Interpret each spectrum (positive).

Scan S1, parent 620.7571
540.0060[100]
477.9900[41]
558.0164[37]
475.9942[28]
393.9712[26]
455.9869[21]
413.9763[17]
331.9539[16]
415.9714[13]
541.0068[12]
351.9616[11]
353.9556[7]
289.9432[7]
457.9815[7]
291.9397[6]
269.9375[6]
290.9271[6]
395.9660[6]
Reads as inorganic or metal-containing ion. Eluted at 135 s.

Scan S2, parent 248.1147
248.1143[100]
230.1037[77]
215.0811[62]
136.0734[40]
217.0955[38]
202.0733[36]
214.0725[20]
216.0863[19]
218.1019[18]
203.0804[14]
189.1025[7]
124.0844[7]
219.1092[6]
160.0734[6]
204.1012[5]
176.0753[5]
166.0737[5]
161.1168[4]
Mass differences fit H2O to 230.1037, C2H6O to 202.0733. Eluted at 178 s.

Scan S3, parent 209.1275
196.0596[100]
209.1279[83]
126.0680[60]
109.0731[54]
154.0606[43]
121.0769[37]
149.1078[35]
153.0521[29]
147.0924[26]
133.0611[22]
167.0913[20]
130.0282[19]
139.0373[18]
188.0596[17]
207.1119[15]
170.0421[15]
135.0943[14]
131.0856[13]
Mass differences fit C2H4O2 to 149.1078. Fragments with one fitting formula: 131.0856 C10H11+. Eluted at 181 s.

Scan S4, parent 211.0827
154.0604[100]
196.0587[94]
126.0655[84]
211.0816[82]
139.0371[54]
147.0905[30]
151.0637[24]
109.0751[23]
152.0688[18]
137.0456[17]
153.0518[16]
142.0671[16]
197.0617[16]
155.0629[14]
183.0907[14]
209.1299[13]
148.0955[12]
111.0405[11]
Likely formula C8H10N4O3 ([M+H]+, ion C8H11N4O3+). Eluted at 182 s.
Ranked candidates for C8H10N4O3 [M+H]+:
1,3,7-trimethyluric acid, Cn1c(=O)c2c(nc(O)n2C)n(C)c1=O: 0.34
1,7,9-trimethyl-3H-purine-2,6,8-trione, Cn1c(=O)[nH]c2c(c1=O)n(C)c(=O)n2C: 0.04
2-methoxy-1,7-dimethyl-9H-purine-6,8-dione, COc1nc2nc(O)n(C)c2c(=O)n1C (in silico): 0.03
other: 0.59
Fragment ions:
m/z 109.0751 C6H9N2+
m/z 126.0655 C5H8N3O+ loss of C3H3NO2
m/z 137.0456 C5H5N4O+ loss of C3H6O2
m/z 154.0604 C6H8N3O2+ loss of C2H3NO
m/z 211.0816 C8H11N4O3+ (precursor)

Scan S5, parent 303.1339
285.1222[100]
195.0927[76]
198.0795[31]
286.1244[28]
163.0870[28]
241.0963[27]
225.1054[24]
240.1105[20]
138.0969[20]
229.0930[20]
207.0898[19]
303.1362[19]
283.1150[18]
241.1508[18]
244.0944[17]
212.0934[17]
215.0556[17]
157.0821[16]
Tentative composition C16H19N2O4+. Eluted at 186 s.
Fragment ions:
m/z 163.0870 C9H11N2O+
m/z 195.0927 C13H11N2+
m/z 207.0898 C14H11N2+ loss of C2H8O4
m/z 241.0963 C14H13N2O2+ loss of C2H6O2
m/z 244.0944 C14H14NO3+ loss of C2H5NO
m/z 285.1222 C16H17N2O3+ loss of H2O
m/z 303.1362 C16H19N2O4+ (precursor)

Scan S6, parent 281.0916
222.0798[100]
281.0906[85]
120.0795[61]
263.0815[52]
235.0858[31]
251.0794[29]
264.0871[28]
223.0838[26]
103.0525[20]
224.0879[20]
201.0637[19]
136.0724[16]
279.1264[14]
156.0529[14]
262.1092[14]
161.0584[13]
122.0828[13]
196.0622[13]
Likely formula C16H12N2O3 ([M+H]+, ion C16H13N2O3+). Eluted at 193 s.

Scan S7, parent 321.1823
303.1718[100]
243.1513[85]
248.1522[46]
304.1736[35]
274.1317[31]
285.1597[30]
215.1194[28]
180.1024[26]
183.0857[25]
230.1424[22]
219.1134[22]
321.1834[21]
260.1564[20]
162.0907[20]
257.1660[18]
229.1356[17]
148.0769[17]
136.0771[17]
Tentative formulas, best first: C17H25N2O4+ 0.19. Mass differences fit H2O to 303.1718, 2 H2O to 285.1597, CH2O2 + H2O to 257.1660. Eluted at 195 s.

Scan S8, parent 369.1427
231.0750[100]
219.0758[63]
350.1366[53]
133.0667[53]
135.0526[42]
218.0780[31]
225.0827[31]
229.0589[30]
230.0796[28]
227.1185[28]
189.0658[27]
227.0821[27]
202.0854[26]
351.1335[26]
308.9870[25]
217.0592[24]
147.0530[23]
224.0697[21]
Mass differences fit H2O to 351.1335. Eluted at 202 s.

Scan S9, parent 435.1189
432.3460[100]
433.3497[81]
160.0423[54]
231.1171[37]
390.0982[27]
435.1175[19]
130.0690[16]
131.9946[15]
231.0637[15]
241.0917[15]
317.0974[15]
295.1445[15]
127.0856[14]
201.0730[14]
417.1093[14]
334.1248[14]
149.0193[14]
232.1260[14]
Mass differences fit H2O to 417.1093, CH3NO to 390.0982. Eluted at 207 s.

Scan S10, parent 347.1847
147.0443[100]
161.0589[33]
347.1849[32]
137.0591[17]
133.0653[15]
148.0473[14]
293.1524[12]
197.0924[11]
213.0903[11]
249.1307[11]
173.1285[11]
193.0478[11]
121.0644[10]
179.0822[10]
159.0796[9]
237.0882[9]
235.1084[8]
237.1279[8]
Tentative composition C20H27O5+. Eluted at 208 s.
Fragment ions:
m/z 121.0644 C8H9O+
m/z 133.0653 C9H9O+
m/z 137.0591 C8H9O2+
m/z 147.0443 C9H7O2+
m/z 159.0796 C11H11O+
m/z 161.0589 C10H9O2+
m/z 193.0478 C10H9O4+
m/z 213.0903 C14H13O2+
m/z 237.1279 C17H17O+
m/z 293.1524 C20H21O2+ loss of 3 H2O
m/z 347.1849 C20H27O5+ (precursor)

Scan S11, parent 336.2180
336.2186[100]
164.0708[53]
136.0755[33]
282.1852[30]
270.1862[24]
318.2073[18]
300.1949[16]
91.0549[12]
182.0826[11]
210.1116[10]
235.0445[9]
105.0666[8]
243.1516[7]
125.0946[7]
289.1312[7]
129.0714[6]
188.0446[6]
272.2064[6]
Tentative composition C19H30NO4+. Eluted at 213 s.
Ranked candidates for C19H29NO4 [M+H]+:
2-(decanoylamino)-3-hydroxy-3-phenylpropanoic acid, CCCCCCCCCC(=O)NC(C(=O)O)C(O)c1ccccc1: 0.38
other: 0.62
Fragment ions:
m/z 91.0549 C7H7+
m/z 125.0946 C8H13O+
m/z 136.0755 C8H10NO+
m/z 164.0708 C9H10NO2+
m/z 182.0826 C9H12NO3+
m/z 210.1116 C11H16NO3+
m/z 270.1862 C18H24NO+ loss of CH6O3
m/z 282.1852 C19H24NO+ loss of 3 H2O
m/z 300.1949 C19H26NO2+ loss of 2 H2O
m/z 318.2073 C19H28NO3+ loss of H2O
m/z 336.2186 C19H30NO4+ (precursor)

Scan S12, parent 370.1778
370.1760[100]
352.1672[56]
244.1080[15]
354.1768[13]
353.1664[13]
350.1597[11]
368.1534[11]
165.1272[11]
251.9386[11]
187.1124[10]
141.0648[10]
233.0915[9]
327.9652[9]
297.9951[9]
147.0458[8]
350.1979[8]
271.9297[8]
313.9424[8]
Tentative composition C20H24N3O4+. Another ion of the same compound would help confirm this. Eluted at 214 s.
Fragment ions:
m/z 141.0648 C6H9N2O2+
m/z 165.1272 C11H17O+
m/z 187.1124 C13H15O+
m/z 233.0915 C12H13N2O3+
m/z 244.1080 C13H14N3O2+
m/z 352.1672 C20H22N3O3+ loss of H2O
m/z 370.1760 C20H24N3O4+ (precursor)

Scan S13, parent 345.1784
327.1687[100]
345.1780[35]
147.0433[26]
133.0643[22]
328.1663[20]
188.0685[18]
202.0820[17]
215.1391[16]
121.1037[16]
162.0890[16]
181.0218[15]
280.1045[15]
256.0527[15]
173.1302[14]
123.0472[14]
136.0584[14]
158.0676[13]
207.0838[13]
Mass differences fit H2O to 327.1687. Eluted at 215 s.

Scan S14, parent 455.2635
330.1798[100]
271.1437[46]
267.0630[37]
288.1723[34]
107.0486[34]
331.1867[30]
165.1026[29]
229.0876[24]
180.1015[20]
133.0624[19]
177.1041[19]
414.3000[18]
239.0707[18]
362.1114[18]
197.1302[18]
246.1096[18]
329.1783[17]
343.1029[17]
Tentative formulas, best first: C25H35N4O4+ 0.10. Eluted at 220 s.

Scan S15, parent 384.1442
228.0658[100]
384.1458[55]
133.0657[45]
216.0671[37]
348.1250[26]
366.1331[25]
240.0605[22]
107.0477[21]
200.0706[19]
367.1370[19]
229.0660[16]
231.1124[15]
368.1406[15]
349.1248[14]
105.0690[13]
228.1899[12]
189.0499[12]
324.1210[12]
Mass differences fit H2O to 366.1331, 2 H2O to 348.1250, C2H4O2 to 324.1210. Eluted at 224 s.

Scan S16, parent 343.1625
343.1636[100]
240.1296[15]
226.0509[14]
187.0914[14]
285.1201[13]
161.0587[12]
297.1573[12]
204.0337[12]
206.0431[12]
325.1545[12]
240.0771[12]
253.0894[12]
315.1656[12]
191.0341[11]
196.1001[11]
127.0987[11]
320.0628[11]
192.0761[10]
Likely formula C17H24N2O4 ([M+Na]+, ion C17H24N2NaO4+). Another ion of the same compound would help confirm this. Eluted at 226 s.
Fragment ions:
m/z 191.0341 C10H7O4+
m/z 297.1573 C16H22N2NaO2+ loss of CH2O2
m/z 315.1656 C16H24N2NaO3+ loss of CO
m/z 325.1545 C17H22N2NaO3+ loss of H2O
m/z 343.1636 C17H24N2NaO4+ (precursor)

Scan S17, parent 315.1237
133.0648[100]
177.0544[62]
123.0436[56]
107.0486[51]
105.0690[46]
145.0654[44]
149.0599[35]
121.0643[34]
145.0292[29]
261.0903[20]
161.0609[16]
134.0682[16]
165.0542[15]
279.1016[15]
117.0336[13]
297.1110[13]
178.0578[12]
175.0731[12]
Likely formula C18H18O5 ([M+H]+, ion C18H19O5+). Eluted at 229 s.
Ranked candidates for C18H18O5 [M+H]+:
5-Hydroxyenterolactone, O=C1OCC(Cc2cccc(O)c2)C1Cc1cc(O)cc(O)c1: 0.15
4'-Hydroxyenterolactone, O=C1OCC(Cc2ccc(O)c(O)c2)C1Cc1cccc(O)c1: 0.09
6-Hydroxyenterolactone, O=C1OCC(Cc2cccc(O)c2)C1Cc1cc(O)ccc1O: 0.07
4-Hydroxyenterolactone, O=C1OCC(Cc2cccc(O)c2)C1Cc1ccc(O)c(O)c1: 0.05
7-Hydroxyenterolactone, O=C1OCC(Cc2cccc(O)c2)C1C(O)c1cccc(O)c1: 0.04
other: 0.60
Fragment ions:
m/z 105.0690 C8H9+
m/z 107.0486 C7H7O+
m/z 117.0336 C8H5O+
m/z 121.0643 C8H9O+
m/z 123.0436 C7H7O2+
m/z 133.0648 C9H9O+
m/z 145.0292 C9H5O2+
m/z 145.0654 C10H9O+
m/z 149.0599 C9H9O2+
m/z 161.0609 C10H9O2+
m/z 165.0542 C9H9O3+
m/z 177.0544 C10H9O3+
m/z 261.0903 C18H13O2+ loss of 3 H2O
m/z 279.1016 C18H15O3+ loss of 2 H2O
m/z 297.1110 C18H17O4+ loss of H2O

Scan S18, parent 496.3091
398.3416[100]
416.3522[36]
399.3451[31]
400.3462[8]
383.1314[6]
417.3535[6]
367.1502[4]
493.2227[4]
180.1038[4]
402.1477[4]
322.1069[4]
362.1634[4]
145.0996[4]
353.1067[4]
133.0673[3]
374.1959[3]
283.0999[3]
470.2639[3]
Tentative composition C27H46NO5S+. Class: Steroids and steroid derivatives. Eluted at 230 s.
Ranked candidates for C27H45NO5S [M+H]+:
CC(C)CCCC(C)C1CCC2C3CC(=NO)C4=CC(OS(=O)(=O)O)CCC4(C)C3CCC12C: 0.08
CC1CCC2C(C)C3CCC4C(CC5C4CC(O)C4CC(OS(=O)(=O)O)CCC45C)C3CN2C1 (in silico): 0.05
other: 0.87
Fragment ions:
m/z 398.3416 C27H44NO+ loss of H2O4S
m/z 416.3522 C27H46NO2+ loss of SO3

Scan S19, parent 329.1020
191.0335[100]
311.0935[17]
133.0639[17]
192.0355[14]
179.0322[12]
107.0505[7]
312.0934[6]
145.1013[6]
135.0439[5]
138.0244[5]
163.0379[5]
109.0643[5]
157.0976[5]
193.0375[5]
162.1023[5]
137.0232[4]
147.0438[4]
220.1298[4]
Likely formula C18H16O6 ([M+H]+, ion C18H17O6+). Eluted at 248 s.
Fragment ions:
m/z 107.0505 C7H7O+
m/z 109.0643 C7H9O+
m/z 133.0639 C9H9O+
m/z 135.0439 C8H7O2+
m/z 137.0232 C7H5O3+
m/z 145.1013 C11H13+
m/z 147.0438 C9H7O2+
m/z 163.0379 C9H7O3+
m/z 179.0322 C9H7O4+
m/z 191.0335 C10H7O4+
m/z 311.0935 C18H15O5+ loss of H2O

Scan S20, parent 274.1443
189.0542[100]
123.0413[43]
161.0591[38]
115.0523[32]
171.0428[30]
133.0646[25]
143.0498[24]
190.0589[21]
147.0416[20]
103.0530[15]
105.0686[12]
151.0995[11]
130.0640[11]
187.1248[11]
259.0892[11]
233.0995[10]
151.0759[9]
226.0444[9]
Likely formula C16H19NO3 ([M+H]+, ion C16H20NO3+). Eluted at 250 s.
Ranked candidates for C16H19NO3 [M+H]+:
O=C(C=CC=Cc1ccc(O)c(O)c1)N1CCCCC1: 0.20
other: 0.80
Fragment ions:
m/z 103.0530 C8H7+
m/z 105.0686 C8H9+
m/z 130.0640 C9H8N+
m/z 133.0646 C9H9O+
m/z 143.0498 C10H7O+
m/z 151.0759 C9H11O2+
m/z 161.0591 C10H9O2+
m/z 171.0428 C11H7O2+
m/z 189.0542 C11H9O3+ loss of C5H11N

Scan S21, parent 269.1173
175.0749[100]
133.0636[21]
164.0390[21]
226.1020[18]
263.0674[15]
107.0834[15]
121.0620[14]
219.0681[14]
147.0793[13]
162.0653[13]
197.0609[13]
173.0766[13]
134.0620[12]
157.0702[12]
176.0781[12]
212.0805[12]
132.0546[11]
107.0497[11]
Tentative composition C17H17O3+. Some main peaks are unassigned, so the spectrum may be mixed. Eluted at 254 s.

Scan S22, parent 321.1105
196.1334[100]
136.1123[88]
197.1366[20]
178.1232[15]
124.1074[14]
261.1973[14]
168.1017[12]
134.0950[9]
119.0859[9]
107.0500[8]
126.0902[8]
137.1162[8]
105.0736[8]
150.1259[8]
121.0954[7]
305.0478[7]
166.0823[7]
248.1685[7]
Composition C18H18NaO4+; not identified further. Another ion of the same compound would help confirm this. Some main peaks are unassigned, so the spectrum may be mixed. Eluted at 266 s.

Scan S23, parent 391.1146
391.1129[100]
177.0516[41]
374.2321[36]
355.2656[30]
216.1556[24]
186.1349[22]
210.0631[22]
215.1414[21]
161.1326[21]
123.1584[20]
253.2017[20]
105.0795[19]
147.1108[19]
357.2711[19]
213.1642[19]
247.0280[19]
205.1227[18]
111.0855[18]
Composition C21H20NaO6+; not identified further. Another ion of the same compound would help confirm this. Some main peaks are unassigned, so the spectrum may be mixed. Eluted at 269 s.

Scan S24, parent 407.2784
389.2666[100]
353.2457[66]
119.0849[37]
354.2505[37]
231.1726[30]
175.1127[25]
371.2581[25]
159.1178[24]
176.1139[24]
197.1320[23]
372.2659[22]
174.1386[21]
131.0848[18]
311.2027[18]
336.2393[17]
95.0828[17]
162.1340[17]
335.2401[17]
Likely formula C24H38O5 ([M+H]+, ion C24H39O5+). Class: Steroids and steroid derivatives. Eluted at 275 s.
Ranked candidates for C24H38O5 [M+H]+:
CC(CCC(=O)O)C1CCC2C3C(=O)C(O)C4CC(O)CCC4(C)C3CCC12C: 0.07
2beta,3beta-Dihydroxy-6-oxo-5alpha-cholan-24-oic Acid, CC(CCC(=O)O)C1CCC2C3CC(=O)C4CC(O)C(O)CC4(C)C3CCC12C: 0.04
other: 0.89
Fragment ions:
m/z 119.0849 C9H11+
m/z 131.0848 C10H11+
m/z 159.1178 C12H15+
m/z 175.1127 C12H15O+
m/z 197.1320 C15H17+
m/z 231.1726 C16H23O+
m/z 311.2027 C21H27O2+ loss of C3H12O3
m/z 353.2457 C24H33O2+ loss of 3 H2O
m/z 371.2581 C24H35O3+ loss of 2 H2O
m/z 389.2666 C24H37O4+ loss of H2O

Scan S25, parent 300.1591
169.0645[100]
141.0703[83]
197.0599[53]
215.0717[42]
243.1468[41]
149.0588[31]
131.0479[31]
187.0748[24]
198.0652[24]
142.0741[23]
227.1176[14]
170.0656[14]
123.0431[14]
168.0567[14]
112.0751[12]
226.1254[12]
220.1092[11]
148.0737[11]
Tentatively O=C(C=CC=CC=Cc1ccc(O)c(O)c1)N1CCCCC1 (C18H21NO3, [M+H]+). Eluted at 283 s.
Ranked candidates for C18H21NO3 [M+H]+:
O=C(C=CC=CC=Cc1ccc(O)c(O)c1)N1CCCCC1: 0.63
other: 0.37
Fragment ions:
m/z 112.0751 C6H10NO+
m/z 123.0431 C7H7O2+
m/z 131.0479 C9H7O+
m/z 141.0703 C11H9+
m/z 149.0588 C9H9O2+
m/z 169.0645 C12H9O+
m/z 187.0748 C12H11O2+
m/z 197.0599 C13H9O2+
m/z 215.0717 C13H11O3+ loss of C5H11N

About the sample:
Species: Homo sapiens
Instrument: maXis
Preparation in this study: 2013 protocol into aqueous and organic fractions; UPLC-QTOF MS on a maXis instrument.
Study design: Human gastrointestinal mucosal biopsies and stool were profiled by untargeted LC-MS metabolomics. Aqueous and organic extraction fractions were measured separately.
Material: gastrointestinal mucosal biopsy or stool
Method: organic extract, maXis
Project: Human dataset
